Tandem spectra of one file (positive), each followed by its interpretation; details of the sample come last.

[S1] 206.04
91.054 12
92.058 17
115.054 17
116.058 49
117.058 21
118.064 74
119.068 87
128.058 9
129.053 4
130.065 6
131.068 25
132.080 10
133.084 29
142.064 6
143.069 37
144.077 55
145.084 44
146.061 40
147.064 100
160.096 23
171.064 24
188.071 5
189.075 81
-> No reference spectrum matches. No confident formula. Small ions: 130.065 C9H8N+, 115.054 C9H7+. Observed at 229 s.

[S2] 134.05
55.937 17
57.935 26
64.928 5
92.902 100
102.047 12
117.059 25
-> Likely inorganic or metal-containing ion. Observed at 229 s.

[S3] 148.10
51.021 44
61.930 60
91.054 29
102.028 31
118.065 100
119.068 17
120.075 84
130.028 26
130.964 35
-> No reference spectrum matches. No confident formula. Small ions: 118.065 C8H8N+, 91.054 C7H7+. Commonly read as 91.054 (benzyl or tropylium), though other structures fit. Observed at 229 s.

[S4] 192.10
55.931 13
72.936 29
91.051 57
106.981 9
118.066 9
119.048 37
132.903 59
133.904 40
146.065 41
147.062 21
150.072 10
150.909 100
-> Likely inorganic or metal-containing ion. A better scan would help confirm this. Observed at 229 s.

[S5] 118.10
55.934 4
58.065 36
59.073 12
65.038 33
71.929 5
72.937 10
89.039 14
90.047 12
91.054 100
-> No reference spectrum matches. No confident formula. Observed at 229 s.

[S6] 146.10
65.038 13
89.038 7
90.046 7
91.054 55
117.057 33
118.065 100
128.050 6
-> Likely inorganic or metal-containing ion. A better scan would help confirm this. Observed at 229 s.

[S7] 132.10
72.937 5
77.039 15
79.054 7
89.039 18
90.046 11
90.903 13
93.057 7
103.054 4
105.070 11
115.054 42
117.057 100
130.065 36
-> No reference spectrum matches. No confident formula. The spectrum may be mixed. Observed at 229 s.

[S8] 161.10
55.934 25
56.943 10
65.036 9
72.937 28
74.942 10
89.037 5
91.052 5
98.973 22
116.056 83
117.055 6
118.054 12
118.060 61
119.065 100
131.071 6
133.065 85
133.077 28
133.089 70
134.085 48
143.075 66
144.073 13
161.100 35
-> Likely inorganic or metal-containing ion. A better scan would help confirm this. The spectrum may be mixed. Observed at 229 s.

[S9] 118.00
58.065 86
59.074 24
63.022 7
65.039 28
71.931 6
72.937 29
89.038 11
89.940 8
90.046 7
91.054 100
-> Likely inorganic or metal-containing ion. A better scan would help confirm this. Observed at 229 s.

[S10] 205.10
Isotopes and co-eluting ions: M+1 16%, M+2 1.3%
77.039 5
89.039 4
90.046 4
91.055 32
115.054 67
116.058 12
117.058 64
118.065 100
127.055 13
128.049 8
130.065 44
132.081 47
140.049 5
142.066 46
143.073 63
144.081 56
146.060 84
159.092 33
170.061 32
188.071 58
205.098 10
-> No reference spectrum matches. No confident formula. Small ions: 127.055 C10H7+, 115.054 C9H7+, 91.055 C7H7+. Commonly read as 91.055 (benzyl or tropylium), though other structures fit. Observed at 230 s.

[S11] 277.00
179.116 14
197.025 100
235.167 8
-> Likely inorganic or metal-containing ion. A better scan would help confirm this. Observed at 230 s.

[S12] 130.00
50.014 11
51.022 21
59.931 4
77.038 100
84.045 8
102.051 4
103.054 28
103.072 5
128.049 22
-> Likely inorganic or metal-containing ion. A better scan would help confirm this. Observed at 230 s.

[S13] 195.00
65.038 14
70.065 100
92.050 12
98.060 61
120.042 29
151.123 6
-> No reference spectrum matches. No confident formula. Observed at 230 s.

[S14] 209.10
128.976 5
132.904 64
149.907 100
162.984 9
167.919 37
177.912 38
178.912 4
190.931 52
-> Likely inorganic or metal-containing ion. Observed at 230 s.

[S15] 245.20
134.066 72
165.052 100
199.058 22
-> Likely inorganic or metal-containing ion. A better scan would help confirm this. Observed at 230 s.

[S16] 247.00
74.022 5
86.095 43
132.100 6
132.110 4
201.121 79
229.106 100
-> Likely inorganic or metal-containing ion. A better scan would help confirm this. Observed at 230 s.

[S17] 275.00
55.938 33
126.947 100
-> Likely inorganic or metal-containing ion. A better scan would help confirm this. Observed at 230 s.

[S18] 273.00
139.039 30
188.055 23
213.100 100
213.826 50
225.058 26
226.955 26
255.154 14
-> Likely inorganic or metal-containing ion. A better scan would help confirm this. Observed at 230 s.

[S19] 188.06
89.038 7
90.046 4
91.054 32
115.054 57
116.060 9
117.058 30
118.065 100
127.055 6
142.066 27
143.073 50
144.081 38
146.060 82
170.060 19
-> Likely inorganic or metal-containing ion. A better scan would help confirm this. Observed at 231 s.

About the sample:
Source: Mus musculus
Mass spectrometer: ABI Sciex 5600 TripleTOF
Material: serum
Genotype: Ahr knockout (Ahr-/-)
Treatment: none (chow diet)
This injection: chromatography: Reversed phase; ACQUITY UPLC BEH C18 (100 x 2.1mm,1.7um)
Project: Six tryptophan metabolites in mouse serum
